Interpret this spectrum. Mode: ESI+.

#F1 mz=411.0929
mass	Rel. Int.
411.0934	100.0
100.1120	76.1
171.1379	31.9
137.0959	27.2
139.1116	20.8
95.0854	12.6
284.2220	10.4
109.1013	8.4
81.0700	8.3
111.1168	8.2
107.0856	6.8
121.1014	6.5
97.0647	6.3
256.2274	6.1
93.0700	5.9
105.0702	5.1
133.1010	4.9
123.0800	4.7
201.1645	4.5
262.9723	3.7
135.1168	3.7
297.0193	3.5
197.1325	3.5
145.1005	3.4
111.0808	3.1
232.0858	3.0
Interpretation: Fragments with one fitting formula: 171.1379 C10H19O2+, 139.1116 C9H15O+, 137.0959 C9H13O+, 133.1010 C10H13+, 123.0800 C8H11O+, 121.1014 C9H13+, 111.1168 C8H15+, 109.1013 C8H13+, 107.0856 C8H11+, 105.0702 C8H9+, 100.1120 C6H14N+, 97.0647 C6H9O+, 95.0854 C7H11+, 93.0700 C7H9+, 81.0700 C6H9+. Tentative formulas, best first: C22H20ClN2O2S+ (score 0.26, explains 88%). It comes off at 635 s.

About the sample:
Source given for the study: environmental samples
MS platform: Q Exactive
Material: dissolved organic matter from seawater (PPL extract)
Extract: solid phase extraction (PPL), methanol
Method: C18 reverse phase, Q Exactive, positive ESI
Dataset: Lab ETNP 2017 and 2018
MassIVE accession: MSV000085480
